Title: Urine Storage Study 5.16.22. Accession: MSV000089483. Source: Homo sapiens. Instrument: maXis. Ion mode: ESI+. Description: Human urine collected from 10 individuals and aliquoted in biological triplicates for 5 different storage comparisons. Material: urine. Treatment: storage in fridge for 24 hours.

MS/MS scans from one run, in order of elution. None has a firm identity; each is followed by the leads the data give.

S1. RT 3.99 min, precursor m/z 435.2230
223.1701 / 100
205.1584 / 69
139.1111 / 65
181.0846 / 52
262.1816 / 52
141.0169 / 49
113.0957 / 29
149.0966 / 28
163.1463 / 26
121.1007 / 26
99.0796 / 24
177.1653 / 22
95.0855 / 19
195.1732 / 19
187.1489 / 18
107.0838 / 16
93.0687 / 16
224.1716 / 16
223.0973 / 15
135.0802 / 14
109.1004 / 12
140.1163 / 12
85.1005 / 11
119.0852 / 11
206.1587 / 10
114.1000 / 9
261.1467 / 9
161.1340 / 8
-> C20H35O10+; most likely C20H34O10 as [M+H]+. No structure assigned. (p = 0.87).
Peak assignments: 223.1701 = C14H23O2+ | 223.0973 = C12H15O4+ | 205.1584 = C14H21O+ | 195.1732 = C13H23O+ | 181.0846 = C10H13O3+ | 149.0966 = C10H13O+ | 141.0169 = C6H5O4+ | 139.1111 = C9H15O+ | 135.0802 = C9H11O+ | 121.1007 = C9H13+ | 119.0852 = C9H11+ | 113.0957 = C7H13O+ | 109.1004 = C8H13+ | 99.0796 = C6H11O+ | 95.0855 = C7H11+ | 93.0687 = C7H9+ | 85.1005 = C6H13+

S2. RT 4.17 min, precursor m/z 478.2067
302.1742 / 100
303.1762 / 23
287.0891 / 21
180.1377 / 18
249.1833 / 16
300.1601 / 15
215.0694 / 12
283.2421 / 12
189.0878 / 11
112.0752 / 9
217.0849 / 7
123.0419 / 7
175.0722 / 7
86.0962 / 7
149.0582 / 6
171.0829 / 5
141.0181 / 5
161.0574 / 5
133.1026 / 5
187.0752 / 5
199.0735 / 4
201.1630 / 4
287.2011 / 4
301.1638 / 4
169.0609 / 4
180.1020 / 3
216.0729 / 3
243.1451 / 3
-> C24H32NO9+; most likely C24H31NO9 as [M+H]+. No structure assigned. (p = 0.82).
Peak assignments: 302.1742 = C18H24NO3+ (loss of C6H8O6) | 300.1601 = C18H22NO3+ (loss of C6H10O6) | 287.0891 = C16H15O5+ (loss of C8H17NO4) | 283.2421 = C21H31+ (loss of C3HNO9) | 249.1833 = C16H25O2+ | 217.0849 = C13H13O3+ | 215.0694 = C13H11O3+ | 187.0752 = C12H11O2+ | 180.1377 = C11H18NO+ | 149.0582 = C9H9O2+ | 141.0181 = C6H5O4+ | 112.0752 = C6H10NO+ | 86.0962 = C5H12N+

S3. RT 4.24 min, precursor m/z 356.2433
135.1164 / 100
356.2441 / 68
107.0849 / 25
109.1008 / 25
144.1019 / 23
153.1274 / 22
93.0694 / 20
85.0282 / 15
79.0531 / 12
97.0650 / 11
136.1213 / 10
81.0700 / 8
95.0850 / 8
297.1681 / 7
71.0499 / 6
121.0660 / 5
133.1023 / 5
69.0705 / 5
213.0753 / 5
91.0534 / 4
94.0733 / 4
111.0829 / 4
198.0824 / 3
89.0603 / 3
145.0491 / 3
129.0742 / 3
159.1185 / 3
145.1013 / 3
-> C19H34NO5+; most likely C19H33NO5 as [M+H]+. No structure assigned. (p = 0.71).
Peak assignments: 356.2441 = C19H34NO5+ precursor | 297.1681 = C16H25O5+ (loss of C3H9N) | 213.0753 = C10H13O5+ (loss of C9H21N) | 153.1274 = C10H17O+ | 144.1019 = C7H14NO2+ | 135.1164 = C10H15+ | 109.1008 = C8H13+ | 107.0849 = C8H11+ | 97.0650 = C6H9O+ | 95.0850 = C7H11+ | 93.0694 = C7H9+ | 91.0534 = C7H7+ | 85.0282 = C4H5O2+ | 81.0700 = C6H9+ | 79.0531 = C6H7+ | 71.0499 = C4H7O+ | 69.0705 = C5H9+

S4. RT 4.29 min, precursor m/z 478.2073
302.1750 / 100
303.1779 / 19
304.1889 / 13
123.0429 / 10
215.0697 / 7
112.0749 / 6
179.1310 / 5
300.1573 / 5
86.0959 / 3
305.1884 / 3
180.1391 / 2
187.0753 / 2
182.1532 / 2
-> Best ion formula, uncertain: C24H32NO9+. (p = 0.79).
Peak assignments: 304.1889 = C18H26NO3+ (loss of C6H6O6) | 302.1750 = C18H24NO3+ (loss of C6H8O6) | 300.1573 = C18H22NO3+ (loss of C6H10O6) | 215.0697 = C13H11O3+ | 123.0429 = C7H7O2+ | 112.0749 = C6H10NO+

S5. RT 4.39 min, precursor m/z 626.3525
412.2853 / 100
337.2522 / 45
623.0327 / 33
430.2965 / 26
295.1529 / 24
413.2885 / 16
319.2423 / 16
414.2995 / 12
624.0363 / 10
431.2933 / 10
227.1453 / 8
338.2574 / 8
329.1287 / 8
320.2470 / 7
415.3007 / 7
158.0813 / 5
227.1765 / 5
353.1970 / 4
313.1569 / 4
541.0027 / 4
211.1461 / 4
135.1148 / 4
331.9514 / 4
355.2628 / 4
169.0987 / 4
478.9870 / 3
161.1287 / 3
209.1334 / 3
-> Best ion formula, uncertain: C32H52NO11+. (p = 0.73).
Peak assignments: 431.2933 = C30H39O2+ (loss of C2H13NO9) | 430.2965 = C26H40NO4+ (loss of C6H12O7) | 415.3007 = C30H39O+ | 414.2995 = C26H40NO3+ | 412.2853 = C26H38NO3+ | 353.1970 = C19H29O6+ | 337.2522 = C24H33O+ | 319.2423 = C24H31+ | 295.1529 = C16H23O5+ | 158.0813 = C7H12NO3+

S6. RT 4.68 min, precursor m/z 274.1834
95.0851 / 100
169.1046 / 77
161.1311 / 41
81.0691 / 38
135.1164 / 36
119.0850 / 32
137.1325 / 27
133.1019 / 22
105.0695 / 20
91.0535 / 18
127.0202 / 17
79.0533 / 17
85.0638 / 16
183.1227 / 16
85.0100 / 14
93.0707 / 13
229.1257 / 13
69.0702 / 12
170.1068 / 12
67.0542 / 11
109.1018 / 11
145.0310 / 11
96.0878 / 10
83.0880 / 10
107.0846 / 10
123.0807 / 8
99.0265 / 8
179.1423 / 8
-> Best ion formula, uncertain: C14H28NO2S+. (p = 0.76).
Peak assignments: 229.1257 = C12H21O2S+ (loss of C2H7N) | 179.1423 = C12H19O+ (loss of C2H9NOS) | 169.1046 = C10H17S+ (loss of C4H11NO2) | 161.1311 = C12H17+ (loss of C2H11NO2S) | 145.0310 = C6H9O2S+ (loss of C8H19N) | 137.1325 = C10H17+ (loss of C4H11NO2S) | 135.1164 = C10H15+ (loss of C4H13NO2S) | 127.0202 = C6H7OS+ (loss of C8H21NO) | 123.0807 = C8H11O+ (loss of C6H17NOS) | 119.0850 = C9H11+ (loss of C5H17NO2S) | 109.1018 = C8H13+ (loss of C6H15NO2S) | 107.0846 = C8H11+ (loss of C6H17NO2S) | 105.0695 = C8H9+ (loss of C6H19NO2S) | 99.0265 = C5H7S+ (loss of C9H21NO2) | 95.0851 = C7H11+ (loss of C7H17NO2S) | 93.0707 = C7H9+ (loss of C7H19NO2S) | 91.0535 = C7H7+ (loss of C7H21NO2S) | 85.0638 = C5H9O+ (loss of C9H19NOS) | 85.0100 = C4H5S+ (loss of C10H23NO2) | 81.0691 = C6H9+ (loss of C8H19NO2S) | 79.0533 = C6H7+ (loss of C8H21NO2S) | 69.0702 = C5H9+ | 67.0542 = C5H7+

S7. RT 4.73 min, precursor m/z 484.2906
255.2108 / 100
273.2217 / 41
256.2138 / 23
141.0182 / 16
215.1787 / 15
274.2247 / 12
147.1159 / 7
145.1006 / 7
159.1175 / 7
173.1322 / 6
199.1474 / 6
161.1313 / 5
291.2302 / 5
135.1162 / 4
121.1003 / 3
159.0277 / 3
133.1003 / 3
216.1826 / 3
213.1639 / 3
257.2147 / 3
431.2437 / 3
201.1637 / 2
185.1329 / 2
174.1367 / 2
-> [M+NH4]+ of C25H38O8; probably Androsterone glucuronide, CC12CCC3C(CCC4CC(OC5OC(C(=O)O)C(O)C(O)C5O)CCC43C)C1CCC2=O or a near isomer. (p = 0.75).
Structure candidates for C25H38O8 [M+NH4]+, most likely first: Androsterone glucuronide, CC12CCC3C(CCC4CC(OC5OC(C(=O)O)C(O)C(O)C5O)CCC43C)C1CCC2=O 0.75 | 5alpha-dihydrotestosterone 17-O-(beta-glucuronate), CC12CCC(=O)CC1CCC1C2CCC2(C)C(OC3OC(C(=O)O)C(O)C(O)C3O)CCC12 0.05 | not listed 0.20
Peak assignments: 291.2302 = C19H31O2+ (loss of C6H11NO6) | 273.2217 = C19H29O+ | 255.2108 = C19H27+ | 215.1787 = C16H23+ | 199.1474 = C15H19+ | 173.1322 = C13H17+ | 161.1313 = C12H17+ | 159.1175 = C12H15+ | 147.1159 = C11H15+ | 145.1006 = C11H13+ | 141.0182 = C6H5O4+

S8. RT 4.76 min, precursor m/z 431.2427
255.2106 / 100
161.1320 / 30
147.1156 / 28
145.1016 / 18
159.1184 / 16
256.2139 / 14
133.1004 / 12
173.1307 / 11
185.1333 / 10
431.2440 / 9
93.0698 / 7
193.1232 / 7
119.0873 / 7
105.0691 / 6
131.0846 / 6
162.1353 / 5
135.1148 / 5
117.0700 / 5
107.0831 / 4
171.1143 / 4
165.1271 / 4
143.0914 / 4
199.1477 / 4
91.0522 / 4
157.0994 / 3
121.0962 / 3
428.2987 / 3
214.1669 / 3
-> [M+H-2H2O]+ of C25H38O8; probably Androsterone glucuronide, CC12CCC3C(CCC4CC(OC5OC(C(=O)O)C(O)C(O)C5O)CCC43C)C1CCC2=O or a near isomer. (p = 0.81).
Structure candidates for C25H38O8 [M+H-2H2O]+, most likely first: Androsterone glucuronide, CC12CCC3C(CCC4CC(OC5OC(C(=O)O)C(O)C(O)C5O)CCC43C)C1CCC2=O 0.81 | 5alpha-dihydrotestosterone 17-O-(beta-glucuronate), CC12CCC(=O)CC1CCC1C2CCC2(C)C(OC3OC(C(=O)O)C(O)C(O)C3O)CCC12 0.06 | not listed 0.13
Peak assignments: 431.2440 = C25H35O6+ precursor | 255.2106 = C19H27+ (loss of C6H8O6) | 185.1333 = C14H17+ | 165.1271 = C11H17O+ | 161.1320 = C12H17+ | 147.1156 = C11H15+ | 145.1016 = C11H13+ | 133.1004 = C10H13+ | 131.0846 = C10H11+ | 117.0700 = C9H9+ | 105.0691 = C8H9+ | 93.0698 = C7H9+

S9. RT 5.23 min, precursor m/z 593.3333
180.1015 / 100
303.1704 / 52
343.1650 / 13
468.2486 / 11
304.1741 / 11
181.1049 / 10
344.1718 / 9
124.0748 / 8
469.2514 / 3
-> [M+H]+ of C33H44N4O6; best candidate, uncertain: Urobilinogen, CCC1=C(C)C(Cc2[nH]c(Cc3[nH]c(CC4NC(=O)C(C)=C4CC)c(C)c3CCC(=O)O)c(CCC(=O)O)c2C)NC1=O. Class: Tetrapyrroles and derivatives. (p = 0.69).
Structure candidates for C33H44N4O6 [M+H]+, most likely first: Urobilinogen, CCC1=C(C)C(Cc2[nH]c(Cc3[nH]c(CC4NC(=O)C(C)=C4CC)c(C)c3CCC(=O)O)c(CCC(=O)O)c2C)NC1=O 0.69 | CCC1=C(C)C(Cc2[nH]c(Cc3[nH]c(CC4NC(=O)C(CC)=C4C)c(C)c3CCC(=O)O)c(CCC(=O)O)c2C)NC1=O 0.06 | not listed 0.25
Peak assignments: 468.2486 = C26H34N3O5+ (loss of C7H11NO) | 343.1650 = C19H23N2O4+ | 303.1704 = C17H23N2O3+ | 180.1015 = C10H14NO2+ | 124.0748 = C7H10NO+

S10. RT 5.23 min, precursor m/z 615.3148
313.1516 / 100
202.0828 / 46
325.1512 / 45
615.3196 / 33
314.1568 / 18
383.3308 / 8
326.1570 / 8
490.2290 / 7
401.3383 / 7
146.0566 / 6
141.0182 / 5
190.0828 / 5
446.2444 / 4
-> Likely Urobilinogen, CCC1=C(C)C(Cc2[nH]c(Cc3[nH]c(CC4NC(=O)C(C)=C4CC)c(C)c3CCC(=O)O)c(CCC(=O)O)c2C)NC1=O (C33H44N4O6, [M+Na]+). (p = 0.72).
Structure candidates for C33H44N4O6 [M+Na]+, most likely first: Urobilinogen, CCC1=C(C)C(Cc2[nH]c(Cc3[nH]c(CC4NC(=O)C(C)=C4CC)c(C)c3CCC(=O)O)c(CCC(=O)O)c2C)NC1=O 0.72 | CCC1=C(C)C(Cc2[nH]c(Cc3[nH]c(CC4NC(=O)C(CC)=C4C)c(C)c3CCC(=O)O)c(CCC(=O)O)c2C)NC1=O 0.08 | not listed 0.20
Peak assignments: 615.3196 = C33H44N4NaO6+ precursor | 141.0182 = C6H5O4+

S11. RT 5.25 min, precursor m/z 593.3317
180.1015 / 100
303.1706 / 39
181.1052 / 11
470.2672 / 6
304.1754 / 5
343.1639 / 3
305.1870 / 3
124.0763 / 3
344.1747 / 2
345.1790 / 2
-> [M+H]+ of C33H44N4O6; best candidate, uncertain: Urobilinogen, CCC1=C(C)C(Cc2[nH]c(Cc3[nH]c(CC4NC(=O)C(C)=C4CC)c(C)c3CCC(=O)O)c(CCC(=O)O)c2C)NC1=O. (p = 0.65).
Structure candidates for C33H44N4O6 [M+H]+, most likely first: Urobilinogen, CCC1=C(C)C(Cc2[nH]c(Cc3[nH]c(CC4NC(=O)C(C)=C4CC)c(C)c3CCC(=O)O)c(CCC(=O)O)c2C)NC1=O 0.65 | CCC1=C(C)C(Cc2[nH]c(Cc3[nH]c(CC4NC(=O)C(CC)=C4C)c(C)c3CCC(=O)O)c(CCC(=O)O)c2C)NC1=O 0.06 | not listed 0.29
Peak assignments: 470.2672 = C31H36NO3+ (loss of C2H9N3O3) | 303.1706 = C17H23N2O3+ | 180.1015 = C10H14NO2+

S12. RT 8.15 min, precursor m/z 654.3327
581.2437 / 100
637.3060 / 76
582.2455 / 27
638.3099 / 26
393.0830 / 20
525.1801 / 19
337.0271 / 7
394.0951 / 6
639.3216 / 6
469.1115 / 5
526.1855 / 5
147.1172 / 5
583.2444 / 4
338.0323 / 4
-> Precursor loses NH3 to 637.3060. By mass alone: 147.1172 C11H15+.

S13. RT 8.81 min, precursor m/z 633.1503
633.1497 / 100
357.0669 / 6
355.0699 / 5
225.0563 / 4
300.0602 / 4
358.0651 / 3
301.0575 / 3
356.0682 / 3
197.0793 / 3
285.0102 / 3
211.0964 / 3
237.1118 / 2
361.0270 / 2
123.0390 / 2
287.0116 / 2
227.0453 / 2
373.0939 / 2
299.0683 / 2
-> Reads as siloxane background ion. This scan alone may not settle the call. (p = 0.93)

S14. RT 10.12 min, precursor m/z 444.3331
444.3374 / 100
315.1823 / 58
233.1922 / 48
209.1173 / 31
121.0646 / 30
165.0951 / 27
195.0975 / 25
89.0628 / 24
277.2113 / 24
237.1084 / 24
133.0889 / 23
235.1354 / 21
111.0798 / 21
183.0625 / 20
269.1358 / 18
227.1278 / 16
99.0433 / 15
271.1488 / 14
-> The ion is C24H46NO6+. This scan alone may not settle the call.

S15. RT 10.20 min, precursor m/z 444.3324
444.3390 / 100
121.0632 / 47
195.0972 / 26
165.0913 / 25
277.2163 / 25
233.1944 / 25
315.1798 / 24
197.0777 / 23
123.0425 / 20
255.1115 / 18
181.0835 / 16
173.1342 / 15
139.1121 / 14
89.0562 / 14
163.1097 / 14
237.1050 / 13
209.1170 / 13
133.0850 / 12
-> Best ion formula, uncertain: C24H46NO6+. This scan alone may not settle the call.

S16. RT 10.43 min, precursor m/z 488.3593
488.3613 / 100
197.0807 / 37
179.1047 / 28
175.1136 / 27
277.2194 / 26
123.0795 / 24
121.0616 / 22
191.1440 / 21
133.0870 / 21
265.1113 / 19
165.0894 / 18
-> Best ion formula, uncertain: C26H50NO7+. This scan alone may not settle the call.

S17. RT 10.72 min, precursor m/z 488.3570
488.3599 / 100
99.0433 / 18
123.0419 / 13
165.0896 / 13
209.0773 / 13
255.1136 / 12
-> Best ion formula, uncertain: C26H50NO7+. This scan alone may not settle the call.

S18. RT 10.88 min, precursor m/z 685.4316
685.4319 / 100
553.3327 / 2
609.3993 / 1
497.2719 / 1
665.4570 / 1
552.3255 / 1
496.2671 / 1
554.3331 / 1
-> Best ion formula, uncertain: C42H63NaO4P+. This ion alone may not settle the call.

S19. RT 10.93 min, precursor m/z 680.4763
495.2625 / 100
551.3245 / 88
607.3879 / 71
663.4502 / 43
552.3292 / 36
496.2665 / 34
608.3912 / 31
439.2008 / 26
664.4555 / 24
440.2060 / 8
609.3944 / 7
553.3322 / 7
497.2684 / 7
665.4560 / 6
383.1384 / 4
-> Likely Tris(2,4-di-tert-butylphenyl)phosphate, CC(C)(C)c1ccc(OP(=O)(Oc2ccc(C(C)(C)C)cc2C(C)(C)C)Oc2ccc(C(C)(C)C)cc2C(C)(C)C)c(C(C)(C)C)c1 (C42H63O4P, [M+NH4]+). (p = 0.80).
Structure candidates for C42H63O4P [M+NH4]+, most likely first: Tris(2,4-di-tert-butylphenyl)phosphate, CC(C)(C)c1ccc(OP(=O)(Oc2ccc(C(C)(C)C)cc2C(C)(C)C)Oc2ccc(C(C)(C)C)cc2C(C)(C)C)c(C(C)(C)C)c1 0.80 | not listed 0.20
Peak assignments: 664.4555 = C42H65O4P+• | 663.4502 = C42H64O4P+ (loss of NH3) | 607.3879 = C38H56O4P+ (loss of C4H11N) | 551.3245 = C34H48O4P+ (loss of C8H19N) | 495.2625 = C30H40O4P+ (loss of C12H27N) | 439.2008 = C26H32O4P+
